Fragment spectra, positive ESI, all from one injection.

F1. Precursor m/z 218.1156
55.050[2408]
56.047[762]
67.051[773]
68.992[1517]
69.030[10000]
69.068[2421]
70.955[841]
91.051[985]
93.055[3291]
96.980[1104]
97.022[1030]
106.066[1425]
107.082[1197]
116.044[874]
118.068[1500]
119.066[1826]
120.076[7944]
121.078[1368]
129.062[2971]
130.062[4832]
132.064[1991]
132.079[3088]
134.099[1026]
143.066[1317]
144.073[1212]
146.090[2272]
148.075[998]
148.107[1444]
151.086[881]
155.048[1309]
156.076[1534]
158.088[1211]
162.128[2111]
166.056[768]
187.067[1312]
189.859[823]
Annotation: Best ion formula, uncertain: C13H16NO2+. A better scan would help confirm this. Some main peaks are unassigned, so the spectrum may be mixed. RT 116 s.

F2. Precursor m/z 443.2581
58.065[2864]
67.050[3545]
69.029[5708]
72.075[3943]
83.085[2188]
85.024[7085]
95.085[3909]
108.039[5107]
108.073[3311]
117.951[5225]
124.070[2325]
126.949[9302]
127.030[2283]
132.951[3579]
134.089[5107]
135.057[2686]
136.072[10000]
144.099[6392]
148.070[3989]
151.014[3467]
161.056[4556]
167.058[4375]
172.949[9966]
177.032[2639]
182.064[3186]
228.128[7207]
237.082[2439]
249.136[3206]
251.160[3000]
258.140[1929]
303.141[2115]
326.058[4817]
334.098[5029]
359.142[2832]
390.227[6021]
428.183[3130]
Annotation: Low-mass fragments fit 83.085 C6H11+, 58.065 C3H8N+. RT 119 s.

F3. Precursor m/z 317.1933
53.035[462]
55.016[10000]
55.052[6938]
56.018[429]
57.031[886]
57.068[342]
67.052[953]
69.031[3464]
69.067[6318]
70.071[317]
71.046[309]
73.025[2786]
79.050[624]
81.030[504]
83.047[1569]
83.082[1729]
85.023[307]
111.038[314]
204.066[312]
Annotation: Best ion formula, uncertain: C16H29O6+. A better scan would help confirm this. Some main peaks are unassigned, so the spectrum may be mixed. RT 121 s.

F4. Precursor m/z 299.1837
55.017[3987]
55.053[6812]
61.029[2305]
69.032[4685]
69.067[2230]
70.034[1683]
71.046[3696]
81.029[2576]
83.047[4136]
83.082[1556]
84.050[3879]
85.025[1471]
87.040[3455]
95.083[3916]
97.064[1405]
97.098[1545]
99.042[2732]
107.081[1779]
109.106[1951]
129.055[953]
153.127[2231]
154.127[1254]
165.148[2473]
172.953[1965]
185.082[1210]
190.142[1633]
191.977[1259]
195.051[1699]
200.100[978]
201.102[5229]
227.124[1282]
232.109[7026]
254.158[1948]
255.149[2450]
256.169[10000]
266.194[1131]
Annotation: Best ion formula, uncertain: C16H27O5+. Some main peaks are unassigned, so the spectrum may be mixed. RT 124 s.

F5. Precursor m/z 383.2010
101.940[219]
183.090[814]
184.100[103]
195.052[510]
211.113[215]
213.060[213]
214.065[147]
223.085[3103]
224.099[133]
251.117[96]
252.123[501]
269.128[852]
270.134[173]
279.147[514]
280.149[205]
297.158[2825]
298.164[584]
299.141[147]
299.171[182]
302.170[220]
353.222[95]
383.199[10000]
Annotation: The ion is C18H32NaO7+. A better scan would help confirm this. RT 127 s.

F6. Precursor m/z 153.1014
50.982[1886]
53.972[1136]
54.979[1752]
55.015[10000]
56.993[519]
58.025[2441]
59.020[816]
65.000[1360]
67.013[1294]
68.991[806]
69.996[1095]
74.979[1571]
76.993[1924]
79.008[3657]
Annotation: The ion is C8H13N2O+. A better scan would help confirm this. Some main peaks are unassigned, so the spectrum may be mixed. RT 131 s.

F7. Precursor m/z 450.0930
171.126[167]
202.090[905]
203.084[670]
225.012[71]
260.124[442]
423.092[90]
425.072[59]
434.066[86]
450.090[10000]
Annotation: Ion C19H23Cl2N3NaO4+, likely [M+Na]+ of C19H23Cl2N3O4; structure open. This ion alone may not settle the call. Estimated probability 0.78. RT 132 s.
Peak formulas, by exact mass: 260.124 C13H19NNaO3+ | 434.066 C18H19Cl2N3NaO4+ (CH4 lost) | 450.090 C19H23Cl2N3NaO4+ (precursor)

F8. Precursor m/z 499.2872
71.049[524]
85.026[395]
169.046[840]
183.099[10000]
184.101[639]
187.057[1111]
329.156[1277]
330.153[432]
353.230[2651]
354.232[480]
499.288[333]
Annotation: Tentatively CCCCCCCC(CC(=O)O)OC(=O)CC(CCCCC)OC1OC(C)C(O)C(O)C1O or a related isomer (C24H44O9, [M+Na]+). Class: Fatty Acyls. Estimated probability 0.52. RT 134 s.
Peak formulas, by exact mass: 71.049 C4H7O+ | 169.046 C6H10NaO4+ | 187.057 C6H12NaO5+ | 353.230 C18H34NaO5+ | 499.288 C24H44NaO9+ (precursor)
Candidates for C24H44O9 [M+Na]+, with the chance of each: 28% CCCCCCCC(CC(=O)O)OC(=O)CC(CCCCC)OC1OC(C)C(O)C(O)C1O | 72% none of these

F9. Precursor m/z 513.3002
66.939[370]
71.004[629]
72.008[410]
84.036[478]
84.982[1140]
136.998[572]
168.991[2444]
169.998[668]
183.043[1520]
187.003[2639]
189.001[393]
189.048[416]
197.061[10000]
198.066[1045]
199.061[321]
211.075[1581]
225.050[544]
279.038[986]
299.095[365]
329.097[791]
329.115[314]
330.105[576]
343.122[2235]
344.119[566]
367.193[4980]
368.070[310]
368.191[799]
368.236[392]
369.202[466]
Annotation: The ion is C25H46NaO9+. A better scan would help confirm this. RT 139 s.

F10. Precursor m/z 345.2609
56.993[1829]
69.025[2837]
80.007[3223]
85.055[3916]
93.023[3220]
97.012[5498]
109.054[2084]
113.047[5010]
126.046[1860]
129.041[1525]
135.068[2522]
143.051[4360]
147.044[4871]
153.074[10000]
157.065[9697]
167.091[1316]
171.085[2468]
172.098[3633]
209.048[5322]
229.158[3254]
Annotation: Ranked ion formulas (unconfirmed): C19H37O5+ (score 0.16, explains 40%). RT 141 s.

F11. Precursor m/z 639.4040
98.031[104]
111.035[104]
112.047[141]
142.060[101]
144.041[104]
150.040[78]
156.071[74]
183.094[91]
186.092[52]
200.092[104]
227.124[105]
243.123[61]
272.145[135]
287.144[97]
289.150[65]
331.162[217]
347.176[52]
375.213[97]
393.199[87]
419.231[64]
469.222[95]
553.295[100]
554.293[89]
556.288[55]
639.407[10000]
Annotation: The ion is C33H60NaO10+. This ion alone may not settle the call. RT 150 s.

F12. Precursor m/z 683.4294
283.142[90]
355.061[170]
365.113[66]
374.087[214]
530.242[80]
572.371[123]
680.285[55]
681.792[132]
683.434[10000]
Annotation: Best ion formula, uncertain: C35H64NaO11+. This ion alone may not settle the call. RT 150 s.

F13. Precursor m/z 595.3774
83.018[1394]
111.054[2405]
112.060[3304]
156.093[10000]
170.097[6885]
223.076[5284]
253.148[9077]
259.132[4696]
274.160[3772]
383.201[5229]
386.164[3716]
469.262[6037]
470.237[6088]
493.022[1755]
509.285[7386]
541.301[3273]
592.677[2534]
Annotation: Best ion formula, uncertain: C31H56NaO9+. This ion alone may not settle the call. RT 152 s.

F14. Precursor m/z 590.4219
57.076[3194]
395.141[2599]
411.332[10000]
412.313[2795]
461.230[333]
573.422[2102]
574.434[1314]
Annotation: Best ion formula, uncertain: C31H60NO9+. A better scan would help confirm this. Estimated probability 0.89. RT 152 s.

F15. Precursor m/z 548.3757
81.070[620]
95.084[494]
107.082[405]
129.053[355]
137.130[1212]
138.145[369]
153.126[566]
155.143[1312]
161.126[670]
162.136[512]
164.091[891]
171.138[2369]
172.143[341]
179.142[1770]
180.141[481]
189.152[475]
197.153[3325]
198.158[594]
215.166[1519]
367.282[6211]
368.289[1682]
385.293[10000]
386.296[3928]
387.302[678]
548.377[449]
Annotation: Best ion formula, uncertain: C28H54NO9+. Estimated probability 0.62. RT 153 s.
Peak formulas, by exact mass: 81.070 C6H9+ | 95.084 C7H11+ | 153.126 C10H17O+ | 155.143 C10H19O+ | 164.091 C6H14NO4+ | 171.138 C10H19O2+ | 179.142 C12H19O+ | 197.153 C12H21O2+ | 367.282 C22H39O4+ | 385.293 C22H41O5+ | 548.377 C28H54NO9+ (precursor)
Candidates for C28H50O9 [M+NH4]+, with the chance of each: 19% CCCCCCC=CCC(CC(=O)OC(CCCCCCC)CC(=O)O)OC1OC(C)C(O)C(O)C1O | 13% CCCCC=CCCCC(CC(=O)OC(CCCCCCC)CC(=O)O)OC1OC(C)C(O)C(O)C1O | 68% none of these

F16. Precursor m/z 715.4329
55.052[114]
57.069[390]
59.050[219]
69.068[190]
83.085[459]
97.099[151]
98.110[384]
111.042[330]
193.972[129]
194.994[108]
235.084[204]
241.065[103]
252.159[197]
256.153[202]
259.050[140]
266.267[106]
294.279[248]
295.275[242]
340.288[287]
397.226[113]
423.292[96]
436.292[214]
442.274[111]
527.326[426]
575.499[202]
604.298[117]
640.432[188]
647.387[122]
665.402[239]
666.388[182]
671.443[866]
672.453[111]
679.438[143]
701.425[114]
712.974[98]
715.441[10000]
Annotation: Mass differences fit CO2 to 671.443. Low-mass fragments fit 83.085 C6H11+, 59.050 C3H7O+, 57.069 C4H9+. RT 180 s.

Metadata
Organism or sample type: Antarctic bacteria
MS platform: Agilent QTOF
Sample: medium: M2; treatment: sodium nitroprusside (SNP)
Dataset: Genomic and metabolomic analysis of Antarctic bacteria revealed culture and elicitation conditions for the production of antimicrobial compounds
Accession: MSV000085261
